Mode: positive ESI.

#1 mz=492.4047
Other peaks:
95.086 [C7H11+]; 120.081; 184.073
Main peaks:
86.097; 125.000; 163.016; 368.331; 400.358 [C27H46NO+ (loss of C3H8O3)]; 428.353 [C28H46NO2+ (loss of C2H8O2)]; 460.379 [C29H50NO3+ (loss of CH4O)]
Ion formula probably C30H54NO4+. This spectrum alone may not be enough to confirm it. (p = 0.66). tR 1279 s.

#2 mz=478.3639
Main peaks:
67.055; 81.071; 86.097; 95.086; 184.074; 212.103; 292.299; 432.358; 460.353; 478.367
By mass alone: 95.086 C7H11+, 86.097 C5H12N+, 81.071 C6H9+, 67.055 C5H7+. Formula: undetermined. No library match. tR 1115 s.

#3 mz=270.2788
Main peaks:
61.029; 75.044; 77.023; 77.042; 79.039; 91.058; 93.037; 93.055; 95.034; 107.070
Ion formula probably C17H36NO+. This spectrum alone may not be enough to confirm it. Much of the strong signal is not assigned to this ion. tR 1183 s.

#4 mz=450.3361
Other peaks:
57.071 [C4H9+]; 71.086 [C5H11+]; 85.102 [C6H13+]; 86.097 [C5H12N+]; 166.072; 269.797; 434.208
Main peaks:
98.985 [H4O4P+]; 155.010 [C3H8O5P+]; 184.073
Ion formula probably C23H49NO5P+. (p = 0.65). tR 1110 s.

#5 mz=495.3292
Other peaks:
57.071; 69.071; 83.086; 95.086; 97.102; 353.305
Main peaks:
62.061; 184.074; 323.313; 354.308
By mass alone: 97.102 C7H13+, 95.086 C7H11+, 83.086 C6H11+, 69.071 C5H9+, 62.061 C2H8NO+, 57.071 C4H9+. Formula: undetermined. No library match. tR 1111 s.

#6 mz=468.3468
Main peaks:
57.071 [C4H9+]; 62.061 [C2H8NO+]; 71.086 [C5H11+]; 75.045 [C3H7O2+]; 98.985; 102.092 [C5H12NO+]; 294.316 [C20H40N+]; 296.322; 311.295 [C20H39O2+]; 368.353
Ion formula probably C30H46NO3+. (p = 0.59). tR 1118 s.

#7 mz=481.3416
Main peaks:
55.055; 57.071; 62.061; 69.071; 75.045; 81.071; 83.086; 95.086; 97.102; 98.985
By mass alone: 97.102 C7H13+, 95.086 C7H11+, 83.086 C6H11+, 81.071 C6H9+, 75.045 C3H7O2+, 69.071 C5H9+, 62.061 C2H8NO+. Formula: undetermined. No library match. tR 1091 s.

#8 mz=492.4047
Other peaks:
57.071 [C4H9+]; 71.074; 71.086 [C5H11+]; 95.086 [C7H11+]; 181.026; 184.073; 433.272
Main peaks:
86.097; 125.000; 163.016
Ion formula probably C30H54NO4+. This spectrum alone may not be enough to confirm it. (p = 0.54). tR 1256 s.

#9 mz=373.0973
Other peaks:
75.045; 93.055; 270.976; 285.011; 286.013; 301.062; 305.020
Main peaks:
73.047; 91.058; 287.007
Likely siloxane background ion. (p = 0.95). tR 1126 s.

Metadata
Sample origin: Caenorhabditis elegans
MS platform: Q Exactive HF
Method: MS2 acquisition: prm
Material: worm body (endo-metabolome)
Genotype: wild type (N2)
Data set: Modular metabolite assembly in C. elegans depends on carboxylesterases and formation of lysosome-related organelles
